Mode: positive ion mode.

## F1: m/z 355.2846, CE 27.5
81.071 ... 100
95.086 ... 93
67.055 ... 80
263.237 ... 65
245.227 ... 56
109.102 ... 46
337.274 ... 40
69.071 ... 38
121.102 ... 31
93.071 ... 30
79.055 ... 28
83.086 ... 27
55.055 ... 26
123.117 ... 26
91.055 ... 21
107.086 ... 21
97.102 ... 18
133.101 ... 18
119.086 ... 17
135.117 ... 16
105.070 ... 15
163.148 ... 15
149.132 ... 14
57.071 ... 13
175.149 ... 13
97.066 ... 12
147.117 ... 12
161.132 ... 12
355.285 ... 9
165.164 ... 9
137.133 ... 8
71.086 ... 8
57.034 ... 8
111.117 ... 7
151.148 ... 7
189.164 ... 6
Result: Ion C21H39O4+, likely [M+H]+ of C21H38O4; structure open. Estimated probability 0.97.
Annotated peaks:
  55.055 = C4H7+
  57.034 = C3H5O+
  57.071 = C4H9+
  67.055 = C5H7+
  69.071 = C5H9+
  71.086 = C5H11+
  79.055 = C6H7+
  81.071 = C6H9+
  83.086 = C6H11+
  91.055 = C7H7+
  93.071 = C7H9+
  95.086 = C7H11+
  97.066 = C6H9O+
  97.102 = C7H13+
  105.070 = C8H9+
  107.086 = C8H11+
  109.102 = C8H13+
  111.117 = C8H15+
  119.086 = C9H11+
  121.102 = C9H13+
  123.117 = C9H15+
  133.101 = C10H13+
  135.117 = C10H15+
  137.133 = C10H17+
  147.117 = C11H15+
  149.132 = C11H17+
  151.148 = C11H19+
  161.132 = C12H17+
  163.148 = C12H19+
  165.164 = C12H21+
  175.149 = C13H19+
  189.164 = C14H21+
  245.227 = C18H29+
  263.237 = C18H31O+ (C3H8O3 lost)
  337.274 = C21H37O3+ (H2O lost)
  355.285 = C21H39O4+ precursor

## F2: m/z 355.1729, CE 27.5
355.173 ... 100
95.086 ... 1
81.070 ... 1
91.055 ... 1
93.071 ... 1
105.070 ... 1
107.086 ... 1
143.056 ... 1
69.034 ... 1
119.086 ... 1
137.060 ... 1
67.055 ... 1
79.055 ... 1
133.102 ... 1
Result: Tentative composition C16H28NaO7+. The call may need more than this one scan. Estimated probability 0.64.
Annotated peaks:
  67.055 = C5H7+
  69.034 = C4H5O+
  79.055 = C6H7+
  81.070 = C6H9+
  91.055 = C7H7+
  93.071 = C7H9+
  95.086 = C7H11+
  105.070 = C8H9+
  107.086 = C8H11+
  119.086 = C9H11+
  133.102 = C10H13+
  137.060 = C8H9O2+
  355.173 = C16H28NaO7+ precursor

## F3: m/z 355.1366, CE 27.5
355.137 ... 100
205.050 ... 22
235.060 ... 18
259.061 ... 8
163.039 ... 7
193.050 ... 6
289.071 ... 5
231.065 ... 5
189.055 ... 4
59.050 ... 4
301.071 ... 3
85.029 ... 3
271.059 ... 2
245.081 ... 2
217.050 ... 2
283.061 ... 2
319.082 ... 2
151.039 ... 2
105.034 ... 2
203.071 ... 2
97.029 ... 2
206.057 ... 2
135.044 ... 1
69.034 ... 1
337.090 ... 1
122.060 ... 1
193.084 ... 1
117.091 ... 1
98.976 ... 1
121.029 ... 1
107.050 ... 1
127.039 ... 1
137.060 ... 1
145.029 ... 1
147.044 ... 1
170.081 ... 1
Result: By mass alone: 122.060 C7H8NO+, 117.091 C6H13O2+, 97.029 C5H5O2+, 85.029 C4H5O2+, 69.034 C4H5O+, 59.050 C3H7O+. No formula scored well. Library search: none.

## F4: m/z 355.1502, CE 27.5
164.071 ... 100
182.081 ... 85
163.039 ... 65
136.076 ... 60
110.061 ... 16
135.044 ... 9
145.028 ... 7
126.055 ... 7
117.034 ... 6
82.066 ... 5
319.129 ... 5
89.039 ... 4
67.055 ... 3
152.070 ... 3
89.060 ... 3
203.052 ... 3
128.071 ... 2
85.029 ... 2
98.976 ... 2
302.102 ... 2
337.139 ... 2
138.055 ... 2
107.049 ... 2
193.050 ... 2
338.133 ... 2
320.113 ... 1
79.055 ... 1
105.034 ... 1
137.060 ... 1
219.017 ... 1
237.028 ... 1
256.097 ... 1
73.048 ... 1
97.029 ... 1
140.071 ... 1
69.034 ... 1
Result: Formula candidates: C16H23N2O7+ (score 0.85, explains 96%). The first would be C16H22N2O7 as [M+H]+. Under C16H23N2O7+: main product ions: 319.129 C16H19N2O5+, 182.081 C9H12NO3+, 164.071 C9H10NO2+, 163.039 C9H7O3+, 145.028 C9H5O2+, 136.076 C8H10NO+, 135.044 C8H7O2+, 126.055 C6H8NO2+, 117.034 C8H5O+, 110.061 C6H8NO+, 89.039 C7H5+, 82.066 C5H8N+. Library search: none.

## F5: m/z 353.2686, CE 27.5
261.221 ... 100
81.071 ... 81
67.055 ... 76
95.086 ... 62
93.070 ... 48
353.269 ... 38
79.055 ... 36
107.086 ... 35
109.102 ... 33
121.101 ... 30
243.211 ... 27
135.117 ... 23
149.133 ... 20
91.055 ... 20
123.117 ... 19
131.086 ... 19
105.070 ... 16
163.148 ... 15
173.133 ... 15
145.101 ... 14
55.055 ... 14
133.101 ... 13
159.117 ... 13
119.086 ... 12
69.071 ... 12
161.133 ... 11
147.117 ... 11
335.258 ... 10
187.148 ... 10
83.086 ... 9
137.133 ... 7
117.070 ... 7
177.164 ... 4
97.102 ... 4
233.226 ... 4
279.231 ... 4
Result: A weak lead: MG 18:3, C21H36O4, [M+H]+. Estimated probability 0.57.
Annotated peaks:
  55.055 = C4H7+
  67.055 = C5H7+
  69.071 = C5H9+
  79.055 = C6H7+
  81.071 = C6H9+
  83.086 = C6H11+
  91.055 = C7H7+
  93.070 = C7H9+
  95.086 = C7H11+
  97.102 = C7H13+
  105.070 = C8H9+
  107.086 = C8H11+
  109.102 = C8H13+
  117.070 = C9H9+
  119.086 = C9H11+
  121.101 = C9H13+
  123.117 = C9H15+
  131.086 = C10H11+
  133.101 = C10H13+
  135.117 = C10H15+
  137.133 = C10H17+
  145.101 = C11H13+
  147.117 = C11H15+
  149.133 = C11H17+
  159.117 = C12H15+
  161.133 = C12H17+
  163.148 = C12H19+
  173.133 = C13H17+
  177.164 = C13H21+
  187.148 = C14H19+
  233.226 = C17H29+
  243.211 = C18H27+
  261.221 = C18H29O+ (C3H8O3 lost)
  335.258 = C21H35O3+ (H2O lost)
  353.269 = C21H37O4+ precursor

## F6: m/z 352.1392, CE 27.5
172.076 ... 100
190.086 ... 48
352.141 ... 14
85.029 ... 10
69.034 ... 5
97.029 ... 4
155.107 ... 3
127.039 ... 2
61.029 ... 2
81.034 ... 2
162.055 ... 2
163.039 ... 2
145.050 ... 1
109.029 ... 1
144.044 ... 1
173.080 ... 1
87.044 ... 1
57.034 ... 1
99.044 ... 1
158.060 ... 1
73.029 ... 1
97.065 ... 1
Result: Ion C17H22NO7+, likely [M+H]+ of C17H21NO7; structure open. Estimated probability 0.89.
Annotated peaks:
  69.034 = C4H5O+
  85.029 = C4H5O2+
  97.029 = C5H5O2+
  172.076 = C11H10NO+
  190.086 = C11H12NO2+
  352.141 = C17H22NO7+ precursor

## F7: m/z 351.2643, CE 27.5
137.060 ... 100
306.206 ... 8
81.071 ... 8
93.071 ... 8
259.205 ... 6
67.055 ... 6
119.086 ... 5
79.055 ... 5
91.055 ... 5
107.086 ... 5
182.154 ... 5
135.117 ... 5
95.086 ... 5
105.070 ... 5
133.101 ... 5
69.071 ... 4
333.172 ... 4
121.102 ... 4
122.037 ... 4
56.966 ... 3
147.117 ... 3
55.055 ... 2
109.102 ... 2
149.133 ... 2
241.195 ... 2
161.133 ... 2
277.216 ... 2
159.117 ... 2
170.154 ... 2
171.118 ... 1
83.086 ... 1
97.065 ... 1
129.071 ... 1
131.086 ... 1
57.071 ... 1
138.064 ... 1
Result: Tentative composition C20H35N2O3+. Estimated probability 0.63.
Ranked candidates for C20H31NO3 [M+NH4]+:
  N-[(4-hydroxy-3-methoxyphenyl)methyl]dodec-9-enamide, CCC=CCCCCCCCC(=O)NCc1ccc(O)c(OC)c1, p=14%
  N-[(4-ethoxy-3-methoxyphenyl)methyl]-8-methylnon-6-enamide, CCOc1ccc(CNC(=O)CCCCC=CC(C)C)cc1OC, p=10%
  other, p=76%
Annotated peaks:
  67.055 = C5H7+
  69.071 = C5H9+
  79.055 = C6H7+
  81.071 = C6H9+
  91.055 = C7H7+
  93.071 = C7H9+
  95.086 = C7H11+
  105.070 = C8H9+
  107.086 = C8H11+
  119.086 = C9H11+
  121.102 = C9H13+
  133.101 = C10H13+
  135.117 = C10H15+
  137.060 = C8H9O2+
  182.154 = C11H20NO+
  259.205 = C18H27O+ (C2H8N2O2 lost)
  306.206 = C18H28NO3+ (C2H7N lost)

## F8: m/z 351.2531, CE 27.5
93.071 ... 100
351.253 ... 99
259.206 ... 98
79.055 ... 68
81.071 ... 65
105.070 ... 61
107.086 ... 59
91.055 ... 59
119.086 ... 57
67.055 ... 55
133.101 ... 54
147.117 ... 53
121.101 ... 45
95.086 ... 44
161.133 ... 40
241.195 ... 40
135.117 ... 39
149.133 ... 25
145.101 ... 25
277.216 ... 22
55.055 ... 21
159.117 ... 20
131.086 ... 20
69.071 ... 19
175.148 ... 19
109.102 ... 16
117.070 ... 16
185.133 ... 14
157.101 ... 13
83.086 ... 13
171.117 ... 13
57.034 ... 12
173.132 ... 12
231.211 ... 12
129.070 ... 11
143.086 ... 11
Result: Ion C21H35O4+, likely [M+H]+ of C21H34O4; structure open. Estimated probability 0.93.
Annotated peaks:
  55.055 = C4H7+
  57.034 = C3H5O+
  67.055 = C5H7+
  69.071 = C5H9+
  79.055 = C6H7+
  81.071 = C6H9+
  83.086 = C6H11+
  91.055 = C7H7+
  93.071 = C7H9+
  95.086 = C7H11+
  105.070 = C8H9+
  107.086 = C8H11+
  109.102 = C8H13+
  117.070 = C9H9+
  119.086 = C9H11+
  121.101 = C9H13+
  129.070 = C10H9+
  131.086 = C10H11+
  133.101 = C10H13+
  135.117 = C10H15+
  143.086 = C11H11+
  145.101 = C11H13+
  147.117 = C11H15+
  149.133 = C11H17+
  157.101 = C12H13+
  159.117 = C12H15+
  161.133 = C12H17+
  171.117 = C13H15+
  173.132 = C13H17+
  175.148 = C13H19+
  185.133 = C14H17+
  231.211 = C17H27+
  241.195 = C18H25+
  259.206 = C18H27O+ (C3H8O3 lost)
  277.216 = C18H29O2+ (C3H6O2 lost)
  351.253 = C21H35O4+ precursor

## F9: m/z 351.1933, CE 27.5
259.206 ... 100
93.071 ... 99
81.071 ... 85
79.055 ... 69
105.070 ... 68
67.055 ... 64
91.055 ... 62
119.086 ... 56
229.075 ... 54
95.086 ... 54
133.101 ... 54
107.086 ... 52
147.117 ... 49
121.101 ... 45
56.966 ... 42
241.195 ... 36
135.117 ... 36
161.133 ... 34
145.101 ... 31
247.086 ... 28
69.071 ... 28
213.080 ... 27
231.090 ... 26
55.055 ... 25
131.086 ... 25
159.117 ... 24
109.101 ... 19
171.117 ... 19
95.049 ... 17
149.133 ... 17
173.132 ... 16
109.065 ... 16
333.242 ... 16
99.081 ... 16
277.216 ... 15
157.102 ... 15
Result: Tentative composition C19H23N6O+. The call may need more than this one scan. Estimated probability 0.56.
Annotated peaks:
  55.055 = C4H7+
  67.055 = C5H7+
  69.071 = C5H9+
  79.055 = C6H7+
  81.071 = C6H9+
  91.055 = C7H7+
  93.071 = C7H9+
  95.049 = C6H7O+
  95.086 = C7H11+
  99.081 = C6H11O+
  105.070 = C8H9+
  107.086 = C8H11+
  109.065 = C7H9O+
  109.101 = C8H13+
  119.086 = C9H11+
  121.101 = C9H13+
  131.086 = C10H11+
  133.101 = C10H13+
  135.117 = C10H15+
  145.101 = C11H13+
  147.117 = C11H15+
  149.133 = C11H17+
  157.102 = C12H13+
  159.117 = C12H15+
  161.133 = C12H17+
  171.117 = C13H15+
  173.132 = C13H17+
  247.086 = C16H11N2O+

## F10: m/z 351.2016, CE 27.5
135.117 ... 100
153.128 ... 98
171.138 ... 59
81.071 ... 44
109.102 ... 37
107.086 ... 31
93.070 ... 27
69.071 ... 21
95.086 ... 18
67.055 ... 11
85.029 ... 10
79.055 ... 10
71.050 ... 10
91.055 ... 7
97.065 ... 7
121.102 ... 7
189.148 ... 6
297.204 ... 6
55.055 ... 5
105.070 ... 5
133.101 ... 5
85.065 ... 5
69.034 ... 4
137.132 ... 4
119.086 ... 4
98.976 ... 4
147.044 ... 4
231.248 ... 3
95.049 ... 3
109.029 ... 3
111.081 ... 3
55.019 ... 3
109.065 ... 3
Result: Ion C16H31O8+, likely [M+H]+ of C16H30O8; structure open. Estimated probability 0.74.
Annotated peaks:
  55.055 = C4H7+
  67.055 = C5H7+
  69.034 = C4H5O+
  69.071 = C5H9+
  71.050 = C4H7O+
  79.055 = C6H7+
  81.071 = C6H9+
  85.029 = C4H5O2+
  85.065 = C5H9O+
  91.055 = C7H7+
  93.070 = C7H9+
  95.086 = C7H11+
  97.065 = C6H9O+
  105.070 = C8H9+
  107.086 = C8H11+
  109.102 = C8H13+
  121.102 = C9H13+
  133.101 = C10H13+
  135.117 = C10H15+
  153.128 = C10H17O+
  171.138 = C10H19O2+
  189.148 = C10H21O3+

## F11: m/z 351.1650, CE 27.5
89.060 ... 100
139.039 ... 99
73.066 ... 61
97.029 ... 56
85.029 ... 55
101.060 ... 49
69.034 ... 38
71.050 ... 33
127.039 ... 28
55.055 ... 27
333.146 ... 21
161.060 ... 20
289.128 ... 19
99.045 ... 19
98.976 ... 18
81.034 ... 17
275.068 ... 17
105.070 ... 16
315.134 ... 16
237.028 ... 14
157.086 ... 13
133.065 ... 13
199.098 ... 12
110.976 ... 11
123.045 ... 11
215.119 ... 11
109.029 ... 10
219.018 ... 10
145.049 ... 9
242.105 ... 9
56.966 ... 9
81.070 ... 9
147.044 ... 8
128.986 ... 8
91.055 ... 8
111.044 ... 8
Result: By mass alone: 127.039 C6H7O3+, 123.045 C7H7O2+, 111.044 C6H7O2+, 109.029 C6H5O2+, 105.070 C8H9+, 101.060 C5H9O2+, 99.045 C5H7O2+, 97.029 C5H5O2+, 91.055 C7H7+, 89.060 C4H9O2+, 85.029 C4H5O2+, 81.070 C6H9+, 81.034 C5H5O+, 73.066 C4H9O+, 71.050 C4H7O+, 69.034 C4H5O+. Commonly read as 89.060 (polyethylene glycol unit), though other structures fit. No formula scored well. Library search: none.

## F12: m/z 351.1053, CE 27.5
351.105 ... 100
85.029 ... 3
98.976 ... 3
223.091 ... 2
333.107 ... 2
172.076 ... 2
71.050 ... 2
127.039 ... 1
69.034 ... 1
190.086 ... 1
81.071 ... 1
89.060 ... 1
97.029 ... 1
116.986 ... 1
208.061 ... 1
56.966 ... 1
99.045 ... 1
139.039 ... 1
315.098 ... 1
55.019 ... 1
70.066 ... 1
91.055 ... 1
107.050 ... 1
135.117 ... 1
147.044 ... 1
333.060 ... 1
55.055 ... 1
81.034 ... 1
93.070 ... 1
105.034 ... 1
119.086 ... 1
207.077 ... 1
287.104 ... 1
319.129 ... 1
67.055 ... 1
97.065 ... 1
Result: By mass alone: 139.039 C7H7O3+, 135.117 C10H15+, 127.039 C6H7O3+, 119.086 C9H11+, 107.050 C7H7O+, 99.045 C5H7O2+, 97.065 C6H9O+, 97.029 C5H5O2+, 93.070 C7H9+, 91.055 C7H7+, 89.060 C4H9O2+, 85.029 C4H5O2+, 81.071 C6H9+, 81.034 C5H5O+, 71.050 C4H7O+, 69.034 C4H5O+, 55.019 C3H3O+. Commonly read as 91.055 (benzyl or tropylium), 89.060 (polyethylene glycol unit), though other structures fit. No formula scored well. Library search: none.

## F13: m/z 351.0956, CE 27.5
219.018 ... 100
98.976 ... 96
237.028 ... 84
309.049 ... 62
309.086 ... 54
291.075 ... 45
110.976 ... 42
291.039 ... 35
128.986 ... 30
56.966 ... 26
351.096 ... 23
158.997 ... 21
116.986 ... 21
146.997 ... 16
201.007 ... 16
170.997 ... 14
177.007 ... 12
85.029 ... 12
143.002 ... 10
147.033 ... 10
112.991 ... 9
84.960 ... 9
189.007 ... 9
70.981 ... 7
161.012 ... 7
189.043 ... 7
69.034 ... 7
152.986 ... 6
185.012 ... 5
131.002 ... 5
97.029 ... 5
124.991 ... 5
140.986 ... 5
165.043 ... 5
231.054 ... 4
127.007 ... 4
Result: Likely calcium adduct ion: CaC12H23O9+. Estimated probability 0.72.

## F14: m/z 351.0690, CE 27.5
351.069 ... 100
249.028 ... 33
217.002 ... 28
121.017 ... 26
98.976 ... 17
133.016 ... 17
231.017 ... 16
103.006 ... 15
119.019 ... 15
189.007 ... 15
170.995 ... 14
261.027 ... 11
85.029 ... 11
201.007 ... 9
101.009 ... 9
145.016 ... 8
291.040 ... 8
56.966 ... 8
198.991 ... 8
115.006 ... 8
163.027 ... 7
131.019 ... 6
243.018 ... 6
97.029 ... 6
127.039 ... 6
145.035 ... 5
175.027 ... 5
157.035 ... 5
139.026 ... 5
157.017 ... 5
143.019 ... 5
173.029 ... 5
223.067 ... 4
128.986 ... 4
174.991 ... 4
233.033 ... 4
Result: By mass alone: 97.029 C5H5O2+, 85.029 C4H5O2+. No formula scored well. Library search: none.

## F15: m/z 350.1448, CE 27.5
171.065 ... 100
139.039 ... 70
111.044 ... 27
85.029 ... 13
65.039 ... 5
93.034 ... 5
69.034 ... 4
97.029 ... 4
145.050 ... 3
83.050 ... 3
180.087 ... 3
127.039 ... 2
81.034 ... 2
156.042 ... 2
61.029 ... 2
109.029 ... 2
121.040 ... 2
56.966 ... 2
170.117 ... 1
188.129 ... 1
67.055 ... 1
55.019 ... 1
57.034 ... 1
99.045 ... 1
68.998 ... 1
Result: Tentatively COc1ccc(O)c(OC2OC(CO)C(O)C(O)C2O)c1OC or a related isomer (C14H20O9, [M+NH4]+). Likely class: Organooxygen compounds. Estimated probability 0.51.
Ranked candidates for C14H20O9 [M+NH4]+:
  Koaburaside, COc1cc(OC2OC(CO)C(O)C(O)C2O)cc(OC)c1O, p=23%
  Leonuriside A, COc1cc(O)cc(OC)c1OC1OC(CO)C(O)C(O)C1O, p=10%
  COc1ccc(O)c(OC2OC(CO)C(O)C(O)C2O)c1OC, p=5%
  other, p=62%
Annotated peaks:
  65.039 = C5H5+
  69.034 = C4H5O+
  85.029 = C4H5O2+
  93.034 = C6H5O+
  111.044 = C6H7O2+
  139.039 = C7H7O3+
  171.065 = C8H11O4+

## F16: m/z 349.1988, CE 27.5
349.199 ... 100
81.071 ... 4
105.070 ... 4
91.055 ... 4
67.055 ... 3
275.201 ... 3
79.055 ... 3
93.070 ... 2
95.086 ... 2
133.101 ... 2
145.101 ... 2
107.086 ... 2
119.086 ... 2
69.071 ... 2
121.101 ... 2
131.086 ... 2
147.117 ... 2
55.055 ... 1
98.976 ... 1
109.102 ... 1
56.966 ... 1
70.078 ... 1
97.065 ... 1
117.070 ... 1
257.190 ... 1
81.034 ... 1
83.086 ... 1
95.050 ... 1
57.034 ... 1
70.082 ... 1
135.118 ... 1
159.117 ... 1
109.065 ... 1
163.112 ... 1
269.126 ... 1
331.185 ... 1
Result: Ion C18H30NaO5+, likely [M+Na]+ of C18H30O5; structure open. Estimated probability 0.80.
Annotated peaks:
  55.055 = C4H7+
  57.034 = C3H5O+
  67.055 = C5H7+
  69.071 = C5H9+
  79.055 = C6H7+
  81.034 = C5H5O+
  81.071 = C6H9+
  83.086 = C6H11+
  91.055 = C7H7+
  93.070 = C7H9+
  95.050 = C6H7O+
  95.086 = C7H11+
  97.065 = C6H9O+
  105.070 = C8H9+
  107.086 = C8H11+
  109.065 = C7H9O+
  109.102 = C8H13+
  117.070 = C9H9+
  119.086 = C9H11+
  121.101 = C9H13+
  131.086 = C10H11+
  133.101 = C10H13+
  135.118 = C10H15+
  145.101 = C11H13+
  147.117 = C11H15+
  159.117 = C12H15+
  163.112 = C11H15O+
  257.190 = C18H25O+ (H5NaO4 lost)
  275.201 = C18H27O2+ (H3NaO3 lost)
  349.199 = C18H30NaO5+ precursor

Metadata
Study organism: Salix chienii
MS platform: Q Exactive
Title: Reference metabolome of Salix chienii, several tissues, redundant spectra removed
